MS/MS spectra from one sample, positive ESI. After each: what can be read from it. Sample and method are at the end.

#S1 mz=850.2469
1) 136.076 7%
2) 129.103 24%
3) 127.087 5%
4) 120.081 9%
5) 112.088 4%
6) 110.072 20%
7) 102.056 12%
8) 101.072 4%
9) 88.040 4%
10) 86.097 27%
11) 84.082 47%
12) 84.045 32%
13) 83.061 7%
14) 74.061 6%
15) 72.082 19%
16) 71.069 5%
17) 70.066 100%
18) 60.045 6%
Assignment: Low-mass fragments fit 136.076 C8H10NO+, 120.081 C8H10N+, 110.072 C5H8N3+, 102.056 C4H8NO2+, 86.097 C5H12N+, 84.082 C5H10N+, 84.045 C4H6NO+, 83.061 C4H7N2+, 74.061 C3H8NO+, 72.082 C4H10N+, 70.066 C4H8N+, 60.045 C2H6NO+. Often a marker: 110.072 (histidine immonium), 86.097 (leucine or isoleucine immonium), 84.082 (lysine or pipecolate immonium); isomers are possible. Retention time: 137 s.

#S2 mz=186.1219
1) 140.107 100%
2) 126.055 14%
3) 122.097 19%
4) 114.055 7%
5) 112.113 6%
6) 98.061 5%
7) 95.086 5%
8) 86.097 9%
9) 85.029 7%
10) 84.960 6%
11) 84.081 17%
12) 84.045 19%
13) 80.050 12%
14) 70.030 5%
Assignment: Low-mass fragments fit 86.097 C5H12N+. Retention time: 140 s.

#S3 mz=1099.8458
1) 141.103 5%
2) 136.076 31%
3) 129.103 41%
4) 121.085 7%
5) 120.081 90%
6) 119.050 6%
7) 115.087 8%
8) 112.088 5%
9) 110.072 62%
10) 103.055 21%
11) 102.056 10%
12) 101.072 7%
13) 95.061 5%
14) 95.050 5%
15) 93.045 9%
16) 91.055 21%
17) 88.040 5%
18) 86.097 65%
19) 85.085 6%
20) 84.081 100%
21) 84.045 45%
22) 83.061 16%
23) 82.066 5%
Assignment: Low-mass fragments fit 120.081 C8H10N+, 115.087 C5H11N2O+, 110.072 C5H8N3+, 103.055 C8H7+, 102.056 C4H8NO2+, 101.072 C4H9N2O+, 93.045 C5H5N2+, 91.055 C7H7+, 88.040 C3H6NO2+, 86.097 C5H12N+, 84.081 C5H10N+, 84.045 C4H6NO+, 83.061 C4H7N2+. Often a marker: 120.081 (phenylalanine immonium), 110.072 (histidine immonium), 91.055 (benzyl or tropylium); isomers are possible. Retention time: 148 s.

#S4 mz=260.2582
1) 260.259 100% (precursor)
2) 242.249 5% (C15H32NO+ (loss of H2O))
3) 239.064 3%
4) 219.115 7%
5) 214.217 4% (C13H28NO+ (loss of C2H6O))
6) 210.110 7%
7) 186.186 7% (C11H24NO+ (loss of C4H10O))
8) 168.176 3%
9) 142.160 16% (C9H20N+ (loss of C6H14O2))
10) 116.071 3%
11) 104.071 2% (C4H10NO2+ (loss of C11H24))
12) 100.113 24% (C6H14N+ (loss of C9H20O2))
13) 95.086 5% (C7H11+ (loss of C8H23NO2))
14) 88.076 8% (C4H10NO+ (loss of C11H24O))
15) 74.061 8% (C3H8NO+ (loss of C12H26O))
16) 69.900 3%
17) 66.097 2%
18) 58.066 8% (C3H8N+)
19) 57.071 5% (C4H9+)
20) 56.050 4% (C3H6N+)
Assignment: Likely formula C15H33NO2 ([M+H]+, ion C15H34NO2+). Confidence 0.78. Retention time: 155 s.

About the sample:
Source: Mus musculus
Mass spectrometer: Q Exactive Plus
Method: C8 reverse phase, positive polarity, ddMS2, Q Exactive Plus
Treatment: influenza A virus infection
Latitude and longitude as deposited: 35.19 N, 97.44 W
Extract: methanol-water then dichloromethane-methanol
Material: lung tissue
Health: influenza
Study: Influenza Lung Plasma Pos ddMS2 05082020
